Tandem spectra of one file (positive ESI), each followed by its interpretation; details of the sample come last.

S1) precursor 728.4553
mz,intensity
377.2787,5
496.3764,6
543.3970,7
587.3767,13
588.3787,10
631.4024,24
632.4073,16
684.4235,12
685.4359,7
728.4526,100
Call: Tentatively Microcolin D, CCCCC(C)CC(C)C(=O)N(C)C(CC(C)C)C(=O)NC(C(=O)N(C)C(C(=O)N1CC(O)CC1C(=O)N1C(=O)C=CC1C)C(C)C)C(C)O or a related isomer (C37H63N5O8, [M+Na]+). Class: Peptidomimetics. Another ion of the same compound would help confirm this. It comes off at 333 s.
Peak assignments: 728.4526 = C37H63N5NaO8+ (precursor) | 632.4073 = C32H57N4NaO7+• | 588.3787 = C36H50N3O4+

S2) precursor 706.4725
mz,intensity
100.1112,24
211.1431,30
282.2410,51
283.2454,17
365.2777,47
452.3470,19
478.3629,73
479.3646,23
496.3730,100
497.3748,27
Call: Tentatively Microcolin D, CCCCC(C)CC(C)C(=O)N(C)C(CC(C)C)C(=O)NC(C(=O)N(C)C(C(=O)N1CC(O)CC1C(=O)N1C(=O)C=CC1C)C(C)C)C(C)O or a related isomer (C37H63N5O8, [M+H]+). Class: Peptidomimetics. It comes off at 334 s.
Structure candidates for C37H63N5O8 [M+H]+, most likely first: Microcolin D, CCCCC(C)CC(C)C(=O)N(C)C(CC(C)C)C(=O)NC(C(=O)N(C)C(C(=O)N1CC(O)CC1C(=O)N1C(=O)C=CC1C)C(C)C)C(C)O, p=0.58 | something else, p=0.42
Peak assignments: 496.3730 = C27H50N3O5+ | 478.3629 = C27H48N3O4+ | 452.3470 = C25H46N3O4+ | 365.2777 = C21H37N2O3+ | 282.2410 = C17H32NO2+ | 211.1431 = C11H19N2O2+ | 100.1112 = C6H14N+

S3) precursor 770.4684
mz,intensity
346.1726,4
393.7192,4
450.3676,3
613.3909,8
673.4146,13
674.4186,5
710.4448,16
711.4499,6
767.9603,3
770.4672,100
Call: Tentatively Microcolin A, CCCCC(C)CC(C)C(=O)N(C)C(CC(C)C)C(=O)NC(C(=O)N(C)C(C(=O)N1CC(O)CC1C(=O)N1C(=O)C=CC1C)C(C)C)C(C)OC(C)=O or a related isomer (C39H65N5O9, [M+Na]+). It comes off at 383 s.
Structure candidates for C39H65N5O9 [M+Na]+, most likely first: Microcolin A, CCCCC(C)CC(C)C(=O)N(C)C(CC(C)C)C(=O)NC(C(=O)N(C)C(C(=O)N1CC(O)CC1C(=O)N1C(=O)C=CC1C)C(C)C)C(C)OC(C)=O, p=0.25 | something else, p=0.75
Peak assignments: 710.4448 = C37H61N5NaO7+ (C2H4O2 lost)

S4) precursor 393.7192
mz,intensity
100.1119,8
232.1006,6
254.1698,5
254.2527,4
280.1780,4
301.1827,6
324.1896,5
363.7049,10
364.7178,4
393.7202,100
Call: Small ions: 100.1119 C6H14N+. Formula: undetermined. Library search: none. It comes off at 384 s.

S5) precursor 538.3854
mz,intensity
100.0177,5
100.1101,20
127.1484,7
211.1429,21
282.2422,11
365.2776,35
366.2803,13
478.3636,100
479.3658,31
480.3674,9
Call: Precursor loses C2H4O2 to 478.3636. Small ions: 127.1484 C9H19+. Formula: undetermined. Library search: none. It comes off at 385 s.

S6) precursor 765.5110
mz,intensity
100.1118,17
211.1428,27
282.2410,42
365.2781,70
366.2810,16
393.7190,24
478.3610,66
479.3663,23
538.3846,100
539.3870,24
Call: Ion C39H69N6O9+, likely [M+NH4]+ of C39H65N5O9; structure open. Class: Peptidomimetics. It comes off at 385 s.
Structure candidates for C39H65N5O9 [M+NH4]+, most likely first: Microcolin A, CCCCC(C)CC(C)C(=O)N(C)C(CC(C)C)C(=O)NC(C(=O)N(C)C(C(=O)N1CC(O)CC1C(=O)N1C(=O)C=CC1C)C(C)C)C(C)OC(C)=O, p=0.39 | CCCCC(C)CC(C)C(=O)N(C)C(CC(C)C)C(=O)NC(=O)C(C(C)OC(C)=O)N(C)C(C(=O)N1CC(O)CC1C(=O)N1C(=O)C=CC1C)C(C)C, p=0.08 | something else, p=0.53
Peak assignments: 365.2781 = C21H37N2O3+ | 282.2410 = C17H32NO2+ | 211.1428 = C11H19N2O2+ | 100.1118 = C6H14N+

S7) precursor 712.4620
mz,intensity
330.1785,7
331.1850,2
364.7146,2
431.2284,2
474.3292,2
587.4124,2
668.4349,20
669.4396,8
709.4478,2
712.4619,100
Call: Best ion formula, uncertain: C37H63N5NaO7+. It comes off at 388 s.

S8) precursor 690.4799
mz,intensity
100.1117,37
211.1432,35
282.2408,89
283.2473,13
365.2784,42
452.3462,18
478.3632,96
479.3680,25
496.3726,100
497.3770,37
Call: Tentatively Desacetylmicrocolin B, CCCCC(C)CC(C)C(=O)N(C)C(CC(C)C)C(=O)NC(C(=O)N(C)C(C(=O)N1CCCC1C(=O)N1C(=O)C=CC1C)C(C)C)C(C)O or a related isomer (C37H63N5O7, [M+H]+). Class: Peptidomimetics. It comes off at 388 s.
Structure candidates for C37H63N5O7 [M+H]+, most likely first: Desacetylmicrocolin B, CCCCC(C)CC(C)C(=O)N(C)C(CC(C)C)C(=O)NC(C(=O)N(C)C(C(=O)N1CCCC1C(=O)N1C(=O)C=CC1C)C(C)C)C(C)O, p=0.26 | something else, p=0.74
Peak assignments: 496.3726 = C27H50N3O5+ | 478.3632 = C27H48N3O4+ | 452.3462 = C25H46N3O4+ | 365.2784 = C21H37N2O3+ | 283.2473 = C15H31N4O+ | 211.1432 = C11H19N2O2+ | 100.1117 = C6H14N+

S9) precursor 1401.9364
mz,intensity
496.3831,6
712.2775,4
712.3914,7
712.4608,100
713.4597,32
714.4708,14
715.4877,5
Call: Ion formula C74H126N10NaO14+; adduct and structure open. Another ion of the same compound would help confirm this. Some main peaks are unassigned, so the spectrum may be mixed. It comes off at 389 s.

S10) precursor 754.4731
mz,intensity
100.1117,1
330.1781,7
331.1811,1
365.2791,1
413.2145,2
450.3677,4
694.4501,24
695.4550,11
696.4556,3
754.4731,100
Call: Ion C39H65N5NaO8+, likely [M+Na]+ of C39H65N5O8; structure open. Class: Peptidomimetics. Another ion of the same compound would help confirm this. It comes off at 436 s.
Peak assignments: 754.4731 = C39H65N5NaO8+ (precursor) | 694.4501 = C37H61N5NaO6+ (C2H4O2 lost) | 330.1781 = C16H25N3NaO3+ | 100.1117 = C6H14N+

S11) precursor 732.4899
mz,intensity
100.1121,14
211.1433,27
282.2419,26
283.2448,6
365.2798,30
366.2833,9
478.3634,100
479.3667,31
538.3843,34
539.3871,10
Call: Tentatively Microcolin B, CCCCC(C)CC(C)C(=O)N(C)C(CC(C)C)C(=O)NC(C(=O)N(C)C(C(=O)N1CCCC1C(=O)N1C(=O)C=CC1C)C(C)C)C(C)OC(C)=O or a related isomer (C39H65N5O8, [M+H]+). Class: Peptidomimetics. It comes off at 437 s.
Structure candidates for C39H65N5O8 [M+H]+, most likely first: Microcolin B, CCCCC(C)CC(C)C(=O)N(C)C(CC(C)C)C(=O)NC(C(=O)N(C)C(C(=O)N1CCCC1C(=O)N1C(=O)C=CC1C)C(C)C)C(C)OC(C)=O, p=0.54 | something else, p=0.46
Peak assignments: 538.3843 = C29H52N3O6+ | 478.3634 = C27H48N3O4+ | 365.2798 = C21H37N2O3+ | 282.2419 = C17H32NO2+ | 211.1433 = C11H19N2O2+ | 100.1121 = C6H14N+

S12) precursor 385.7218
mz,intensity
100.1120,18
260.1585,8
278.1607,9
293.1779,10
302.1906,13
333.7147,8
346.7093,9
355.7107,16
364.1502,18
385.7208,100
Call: Precursor loses CH2O to 355.7107. Small ions: 100.1120 C6H14N+. Formula: undetermined. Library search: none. It comes off at 437 s.

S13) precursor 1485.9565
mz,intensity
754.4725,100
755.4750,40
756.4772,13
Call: Best ion formula, uncertain: C78H130N10NaO16+. Another ion of the same compound would help confirm this. Some main peaks are unassigned, so the spectrum may be mixed. It comes off at 438 s.

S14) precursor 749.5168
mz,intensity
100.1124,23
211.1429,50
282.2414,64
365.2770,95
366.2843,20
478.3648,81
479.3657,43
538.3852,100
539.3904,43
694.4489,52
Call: Ion C39H69N6O8+, likely [M+NH4]+ of C39H65N5O8; structure open. Class: Peptidomimetics. It comes off at 438 s.
Structure candidates for C39H65N5O8 [M+NH4]+, most likely first: Microcolin B, CCCCC(C)CC(C)C(=O)N(C)C(CC(C)C)C(=O)NC(C(=O)N(C)C(C(=O)N1CCCC1C(=O)N1C(=O)C=CC1C)C(C)C)C(C)OC(C)=O, p=0.34 | CCCCC(C)CC(C)C(=O)N(C)C(CC(C)C)C(=O)NC(=O)C(C(C)OC(C)=O)N(C)C(C(=O)N1CCCC1C(=O)N1C(=O)C=CC1C)C(C)C, p=0.04 | something else, p=0.62
Peak assignments: 282.2414 = C17H32NO2+ | 211.1429 = C11H19N2O2+ | 100.1124 = C6H14N+

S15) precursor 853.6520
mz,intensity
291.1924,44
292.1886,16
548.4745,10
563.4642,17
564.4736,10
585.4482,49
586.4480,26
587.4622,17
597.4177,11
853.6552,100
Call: Formula: undetermined. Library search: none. It comes off at 614 s.

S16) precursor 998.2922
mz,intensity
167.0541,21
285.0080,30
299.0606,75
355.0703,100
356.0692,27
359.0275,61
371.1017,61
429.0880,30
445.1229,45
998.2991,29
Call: Reads as siloxane background ion. It comes off at 715 s.

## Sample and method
Species: Alcyonacea (coral)
Mass spectrometer: maXis 4G
Preparation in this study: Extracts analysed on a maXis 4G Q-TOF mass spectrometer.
Method: maXis 4G, LC-MS/MS
Material: coral extract
Dataset: SIO coral
Accession: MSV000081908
